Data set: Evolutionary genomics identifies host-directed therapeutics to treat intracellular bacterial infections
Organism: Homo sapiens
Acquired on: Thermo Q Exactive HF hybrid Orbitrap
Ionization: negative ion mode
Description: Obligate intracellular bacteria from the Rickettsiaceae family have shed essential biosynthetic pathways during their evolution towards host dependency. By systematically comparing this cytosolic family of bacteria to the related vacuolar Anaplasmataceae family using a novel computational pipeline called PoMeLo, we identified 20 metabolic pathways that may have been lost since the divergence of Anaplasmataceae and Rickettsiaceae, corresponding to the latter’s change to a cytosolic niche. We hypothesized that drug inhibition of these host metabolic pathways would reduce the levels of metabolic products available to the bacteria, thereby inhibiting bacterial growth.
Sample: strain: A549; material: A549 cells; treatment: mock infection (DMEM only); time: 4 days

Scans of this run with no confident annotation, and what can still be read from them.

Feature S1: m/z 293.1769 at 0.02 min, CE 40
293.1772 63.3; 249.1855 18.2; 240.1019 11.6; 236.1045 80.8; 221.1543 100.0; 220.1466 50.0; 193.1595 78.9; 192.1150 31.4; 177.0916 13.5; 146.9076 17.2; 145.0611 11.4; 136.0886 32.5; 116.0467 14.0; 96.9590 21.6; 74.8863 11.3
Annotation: Precursor loses CO2 to 249.1855. Tentative formulas, best first: C17H25O4- (63% of fragment height). Assuming C17H25O4-: peaks explained: 249.1855 C16H25O2-, 221.1543 C14H21O2-, 193.1595 C13H21O-, 177.0916 C11H13O2-. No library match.

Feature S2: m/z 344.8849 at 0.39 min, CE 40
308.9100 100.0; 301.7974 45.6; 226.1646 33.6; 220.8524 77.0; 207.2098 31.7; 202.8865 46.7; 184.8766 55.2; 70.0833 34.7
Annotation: Reads as inorganic or metal-containing ion. (p = 0.65)

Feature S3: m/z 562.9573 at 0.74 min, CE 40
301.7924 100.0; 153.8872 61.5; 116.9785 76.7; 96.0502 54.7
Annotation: Reads as inorganic or metal-containing ion. (p = 0.65)

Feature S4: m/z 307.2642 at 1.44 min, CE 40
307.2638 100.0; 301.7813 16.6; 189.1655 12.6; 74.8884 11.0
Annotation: Tentative composition C20H35O2-.

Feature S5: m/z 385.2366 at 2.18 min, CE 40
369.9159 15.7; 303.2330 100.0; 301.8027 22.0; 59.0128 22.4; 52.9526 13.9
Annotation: Tentative composition C24H33O4-. (p = 0.60).
Peaks: 303.2330 C20H31O2-

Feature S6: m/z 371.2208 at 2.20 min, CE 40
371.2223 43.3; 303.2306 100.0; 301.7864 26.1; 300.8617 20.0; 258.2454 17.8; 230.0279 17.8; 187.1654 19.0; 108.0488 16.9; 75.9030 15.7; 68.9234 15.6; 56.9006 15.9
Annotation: Tentative composition C21H32NaO4-. Another ion of the same compound would help confirm this. Much of the strong signal is not assigned to this ion.

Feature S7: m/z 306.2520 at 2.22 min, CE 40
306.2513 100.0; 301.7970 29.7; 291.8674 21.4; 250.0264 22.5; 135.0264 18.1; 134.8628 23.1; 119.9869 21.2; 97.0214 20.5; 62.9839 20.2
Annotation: Tentative composition C20H33O2-. The selected precursor is its M+1 isotope peak.

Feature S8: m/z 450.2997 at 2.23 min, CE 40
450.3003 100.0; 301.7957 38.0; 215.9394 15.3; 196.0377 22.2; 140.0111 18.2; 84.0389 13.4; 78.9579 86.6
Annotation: Composition C22H45NO6P-; not identified further.

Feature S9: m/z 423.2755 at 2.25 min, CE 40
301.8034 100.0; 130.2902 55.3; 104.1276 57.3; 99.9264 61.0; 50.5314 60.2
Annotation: Tentative composition C24H39O6-. Much of the strong signal is not assigned to this ion.

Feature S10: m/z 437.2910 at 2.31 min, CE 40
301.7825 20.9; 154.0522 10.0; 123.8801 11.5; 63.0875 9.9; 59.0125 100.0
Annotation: Tentative composition C23H42NaO6-. Another ion of the same compound would help confirm this.

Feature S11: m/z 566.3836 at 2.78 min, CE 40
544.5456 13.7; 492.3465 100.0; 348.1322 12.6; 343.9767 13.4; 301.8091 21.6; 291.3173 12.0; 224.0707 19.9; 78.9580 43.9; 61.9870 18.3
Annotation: Tentative composition C28H57NO8P-.

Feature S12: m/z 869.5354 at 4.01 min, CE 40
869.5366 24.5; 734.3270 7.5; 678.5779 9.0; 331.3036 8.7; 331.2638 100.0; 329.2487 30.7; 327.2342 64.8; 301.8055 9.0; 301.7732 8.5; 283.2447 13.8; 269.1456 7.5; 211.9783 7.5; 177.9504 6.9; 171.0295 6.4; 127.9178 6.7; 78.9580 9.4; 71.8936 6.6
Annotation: Tentative composition C50H78O10P-.
Peaks: 171.0295 C7H7O5- | 329.2487 C22H33O2- | 331.2638 C22H35O2- | 869.5366 precursor

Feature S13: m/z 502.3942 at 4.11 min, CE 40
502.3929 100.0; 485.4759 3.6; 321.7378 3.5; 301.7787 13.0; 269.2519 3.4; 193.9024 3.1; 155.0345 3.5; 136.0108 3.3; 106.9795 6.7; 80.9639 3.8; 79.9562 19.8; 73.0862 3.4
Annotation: Tentative composition C28H56NO4S-.

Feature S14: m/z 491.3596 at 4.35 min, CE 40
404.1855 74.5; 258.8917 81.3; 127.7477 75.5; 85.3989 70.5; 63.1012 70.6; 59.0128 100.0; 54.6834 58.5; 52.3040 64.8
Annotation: Tentative composition C26H51O8-. Much of the strong signal is not assigned to this ion.

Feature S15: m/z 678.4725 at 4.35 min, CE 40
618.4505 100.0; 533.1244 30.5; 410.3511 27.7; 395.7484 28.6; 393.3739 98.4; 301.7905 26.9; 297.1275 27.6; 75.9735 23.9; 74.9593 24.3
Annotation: Tentative composition C35H69NO9P-. (p = 0.84).
Peaks: 393.3739 C26H49O2- | 618.4505 C33H65NO7P-

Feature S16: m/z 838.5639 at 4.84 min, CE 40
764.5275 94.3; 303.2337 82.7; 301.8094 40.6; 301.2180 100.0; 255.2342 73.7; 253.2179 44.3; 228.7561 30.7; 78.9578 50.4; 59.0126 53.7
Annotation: Likely the lipid PC 36:5 (C44H78NO8P, [M+CH3COO]-).

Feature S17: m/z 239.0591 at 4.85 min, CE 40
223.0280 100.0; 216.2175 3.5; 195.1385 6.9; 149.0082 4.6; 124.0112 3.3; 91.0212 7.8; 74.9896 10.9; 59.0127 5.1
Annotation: Tentative formulas, best first: C11H12ClN2O2- (37% of fragment height). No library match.

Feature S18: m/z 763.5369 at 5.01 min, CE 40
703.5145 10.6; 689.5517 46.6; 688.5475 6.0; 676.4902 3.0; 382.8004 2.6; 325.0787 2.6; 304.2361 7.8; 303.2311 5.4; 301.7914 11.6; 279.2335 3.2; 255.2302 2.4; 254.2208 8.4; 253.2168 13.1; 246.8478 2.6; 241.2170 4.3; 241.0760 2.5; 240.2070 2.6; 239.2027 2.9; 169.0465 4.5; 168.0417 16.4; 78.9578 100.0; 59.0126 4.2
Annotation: Precursor loses C2H4O2 to 703.5145. Formula: undetermined. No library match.

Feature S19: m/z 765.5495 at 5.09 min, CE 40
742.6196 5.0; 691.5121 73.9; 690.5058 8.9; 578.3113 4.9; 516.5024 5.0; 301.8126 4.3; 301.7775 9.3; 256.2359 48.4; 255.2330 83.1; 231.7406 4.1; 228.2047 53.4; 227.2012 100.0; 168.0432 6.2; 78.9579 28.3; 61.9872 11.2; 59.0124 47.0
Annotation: Composition C40H79NO10P-; not identified further. The selected precursor is its M+1 isotope peak.

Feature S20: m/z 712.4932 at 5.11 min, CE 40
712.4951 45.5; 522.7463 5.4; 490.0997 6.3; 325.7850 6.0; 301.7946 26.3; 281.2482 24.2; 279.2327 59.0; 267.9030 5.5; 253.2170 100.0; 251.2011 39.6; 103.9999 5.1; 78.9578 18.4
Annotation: Ion C39H71NO8P-, likely [M-H]- of C39H72NO8P; structure open. Class: Glycerophospholipids. This scan alone may not settle the call. (p = 0.93).
Peaks: 251.2011 C16H27O2- | 253.2170 C16H29O2- | 279.2327 C18H31O2- | 281.2482 C18H33O2- | 712.4951 precursor

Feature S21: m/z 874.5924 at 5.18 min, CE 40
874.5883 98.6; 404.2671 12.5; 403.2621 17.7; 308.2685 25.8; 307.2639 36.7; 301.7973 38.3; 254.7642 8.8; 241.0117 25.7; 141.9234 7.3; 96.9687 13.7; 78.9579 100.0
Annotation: Tentative composition C47H86O12P-. The selected precursor is its M+1 isotope peak.

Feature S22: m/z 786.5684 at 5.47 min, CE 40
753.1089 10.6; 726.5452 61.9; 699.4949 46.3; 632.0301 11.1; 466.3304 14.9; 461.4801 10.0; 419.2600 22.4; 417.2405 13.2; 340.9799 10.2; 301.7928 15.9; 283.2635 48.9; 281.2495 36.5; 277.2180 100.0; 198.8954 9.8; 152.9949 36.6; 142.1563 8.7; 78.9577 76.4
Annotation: Tentative composition C43H81NO9P-. (p = 0.64).
Peaks: 152.9949 C3H6O5P- | 283.2635 C18H35O2- | 417.2405 C21H38O6P- | 419.2600 C24H38NO3P-• | 466.3304 C23H49NO6P- | 699.4949 C39H72O8P- | 726.5452 C41H77NO7P-
